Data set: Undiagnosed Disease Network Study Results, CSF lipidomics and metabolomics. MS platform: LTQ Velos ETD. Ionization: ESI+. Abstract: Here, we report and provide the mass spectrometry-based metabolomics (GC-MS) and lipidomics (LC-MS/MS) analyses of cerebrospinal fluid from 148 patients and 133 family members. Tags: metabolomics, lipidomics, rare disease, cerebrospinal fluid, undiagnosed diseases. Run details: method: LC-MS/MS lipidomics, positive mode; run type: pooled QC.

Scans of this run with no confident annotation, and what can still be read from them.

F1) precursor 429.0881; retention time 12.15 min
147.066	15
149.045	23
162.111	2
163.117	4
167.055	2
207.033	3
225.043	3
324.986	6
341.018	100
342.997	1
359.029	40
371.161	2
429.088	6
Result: Likely siloxane background ion.

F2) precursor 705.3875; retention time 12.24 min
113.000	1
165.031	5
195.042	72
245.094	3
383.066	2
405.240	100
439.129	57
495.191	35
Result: Candidate ion formulas, none certain: C35H63O10P2+ (score 0.28, explains 100%); C40H59NaO7P+ (score 0.10, explains 100%). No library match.

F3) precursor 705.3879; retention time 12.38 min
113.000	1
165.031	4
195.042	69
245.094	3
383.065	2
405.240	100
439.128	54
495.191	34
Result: Candidate ion formulas, none certain: C35H63O10P2+ (score 0.30, explains 100%); C40H59NaO7P+ (score 0.10, explains 100%). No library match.

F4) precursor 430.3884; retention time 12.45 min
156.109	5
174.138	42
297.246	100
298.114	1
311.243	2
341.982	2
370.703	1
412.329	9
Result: The ion is C25H52NO4+. A better scan would help confirm this. Much of the strong signal is not assigned to this ion.

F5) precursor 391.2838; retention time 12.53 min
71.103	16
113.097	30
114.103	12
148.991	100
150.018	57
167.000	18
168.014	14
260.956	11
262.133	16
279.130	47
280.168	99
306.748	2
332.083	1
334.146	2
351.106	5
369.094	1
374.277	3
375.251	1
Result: Tentative composition C24H39O4+. A better scan would help confirm this. Much of the strong signal is not assigned to this ion.

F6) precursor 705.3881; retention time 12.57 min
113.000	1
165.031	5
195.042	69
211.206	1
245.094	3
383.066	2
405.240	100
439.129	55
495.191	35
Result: Candidate ion formulas, none certain: C35H63O10P2+ (score 0.27, explains 100%). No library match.

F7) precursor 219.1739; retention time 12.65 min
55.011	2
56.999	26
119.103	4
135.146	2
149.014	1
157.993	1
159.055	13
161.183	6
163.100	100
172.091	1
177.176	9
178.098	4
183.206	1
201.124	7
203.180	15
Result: Tentative composition C15H23O+. A better scan would help confirm this. Much of the strong signal is not assigned to this ion.

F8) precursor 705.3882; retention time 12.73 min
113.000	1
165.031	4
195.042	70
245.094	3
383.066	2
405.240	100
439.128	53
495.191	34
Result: Candidate ion formulas, none certain: C35H63O10P2+ (score 0.27, explains 100%); C40H59NaO7P+ (score 0.10, explains 100%). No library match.

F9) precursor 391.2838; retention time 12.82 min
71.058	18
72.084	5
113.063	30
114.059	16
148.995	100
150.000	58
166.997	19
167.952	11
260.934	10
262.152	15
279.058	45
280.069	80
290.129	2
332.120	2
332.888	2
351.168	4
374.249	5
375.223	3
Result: Tentative composition C24H39O4+. A better scan would help confirm this. Much of the strong signal is not assigned to this ion.

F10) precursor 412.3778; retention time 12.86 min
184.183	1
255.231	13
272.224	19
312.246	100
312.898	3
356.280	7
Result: The ion is C25H50NO3+. A better scan would help confirm this. Much of the strong signal is not assigned to this ion.

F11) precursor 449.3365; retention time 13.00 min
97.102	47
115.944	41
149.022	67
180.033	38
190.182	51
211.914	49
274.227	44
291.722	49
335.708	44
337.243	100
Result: Tentative composition C26H45N2O4+. A better scan would help confirm this.

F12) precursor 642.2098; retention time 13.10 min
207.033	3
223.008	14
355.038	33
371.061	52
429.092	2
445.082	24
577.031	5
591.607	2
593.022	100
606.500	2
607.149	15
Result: Likely siloxane background ion. A better scan would help confirm this.

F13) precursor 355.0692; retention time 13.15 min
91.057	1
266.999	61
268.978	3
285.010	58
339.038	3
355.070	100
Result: Likely siloxane background ion.

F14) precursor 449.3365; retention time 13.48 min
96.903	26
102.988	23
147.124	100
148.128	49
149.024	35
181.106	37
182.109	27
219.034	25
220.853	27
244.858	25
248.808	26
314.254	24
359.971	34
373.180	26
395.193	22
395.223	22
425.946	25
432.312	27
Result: Tentative composition C26H45N2O4+.

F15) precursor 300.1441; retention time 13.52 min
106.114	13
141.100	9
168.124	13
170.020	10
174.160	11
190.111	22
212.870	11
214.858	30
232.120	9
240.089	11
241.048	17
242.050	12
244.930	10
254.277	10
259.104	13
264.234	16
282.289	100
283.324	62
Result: Small ions: 168.124 C7H14N5+. Formula: undetermined. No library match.

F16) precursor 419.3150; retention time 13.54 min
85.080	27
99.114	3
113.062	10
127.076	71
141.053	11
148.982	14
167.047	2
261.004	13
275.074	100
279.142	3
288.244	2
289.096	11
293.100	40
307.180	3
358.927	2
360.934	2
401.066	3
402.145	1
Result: The ion is C26H43O4+. A better scan would help confirm this. Much of the strong signal is not assigned to this ion.

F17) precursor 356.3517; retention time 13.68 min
100.112	20	C6H14N+
118.123	3	C6H16NO+
283.264	34	C18H35O2+ loss of C4H11N
284.267	1
356.352	100	C22H46NO2+ precursor
Result: [M+H]+ of C22H45NO2; probably 2-(diethylamino)ethyl hexadecanoate, CCCCCCCCCCCCCCCC(=O)OCCN(CC)CC or a near isomer. Class: Fatty Acyls.
Candidates for C22H45NO2 [M+H]+, with the chance of each: 2-(diethylamino)ethyl hexadecanoate, CCCCCCCCCCCCCCCC(=O)OCCN(CC)CC: 0.75; none of these: 0.25

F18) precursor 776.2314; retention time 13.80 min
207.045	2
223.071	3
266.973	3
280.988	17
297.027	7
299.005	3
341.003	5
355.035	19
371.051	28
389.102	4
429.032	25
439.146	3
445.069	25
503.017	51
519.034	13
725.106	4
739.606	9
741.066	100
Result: Likely siloxane background ion. A better scan would help confirm this.

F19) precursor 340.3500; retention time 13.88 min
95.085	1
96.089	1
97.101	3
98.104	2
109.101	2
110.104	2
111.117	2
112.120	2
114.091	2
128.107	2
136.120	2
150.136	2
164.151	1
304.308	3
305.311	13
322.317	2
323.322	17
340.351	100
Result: Small ions: 128.107 C7H14NO+, 114.091 C6H12NO+, 111.117 C8H15+, 109.101 C8H13+, 97.101 C7H13+, 95.085 C7H11+. Formula: undetermined. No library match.

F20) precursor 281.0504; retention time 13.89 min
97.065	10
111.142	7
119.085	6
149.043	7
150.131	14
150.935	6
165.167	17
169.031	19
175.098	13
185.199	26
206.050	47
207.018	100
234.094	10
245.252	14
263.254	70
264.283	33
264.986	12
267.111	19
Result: Formula: undetermined. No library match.

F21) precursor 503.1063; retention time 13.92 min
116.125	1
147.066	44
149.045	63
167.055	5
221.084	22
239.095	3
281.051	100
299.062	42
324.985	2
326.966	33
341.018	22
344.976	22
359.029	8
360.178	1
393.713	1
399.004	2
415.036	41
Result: Small ions: 149.045 C5H9O5+, 147.066 C6H11O4+. Formula: undetermined. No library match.

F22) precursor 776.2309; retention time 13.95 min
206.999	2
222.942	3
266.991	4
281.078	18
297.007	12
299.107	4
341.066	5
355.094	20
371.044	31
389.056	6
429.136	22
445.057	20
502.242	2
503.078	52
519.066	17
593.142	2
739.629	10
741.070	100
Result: Likely siloxane background ion. A better scan would help confirm this.

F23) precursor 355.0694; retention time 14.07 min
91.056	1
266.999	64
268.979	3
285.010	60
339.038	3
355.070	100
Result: Likely siloxane background ion.

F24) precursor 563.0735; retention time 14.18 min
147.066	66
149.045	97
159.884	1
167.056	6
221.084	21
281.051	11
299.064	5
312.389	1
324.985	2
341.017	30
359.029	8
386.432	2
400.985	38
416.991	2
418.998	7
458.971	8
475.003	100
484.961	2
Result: Likely siloxane background ion.

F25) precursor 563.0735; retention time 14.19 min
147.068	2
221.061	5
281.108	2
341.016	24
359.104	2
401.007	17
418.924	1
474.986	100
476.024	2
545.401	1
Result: Likely inorganic or metal-containing ion. A better scan would help confirm this.
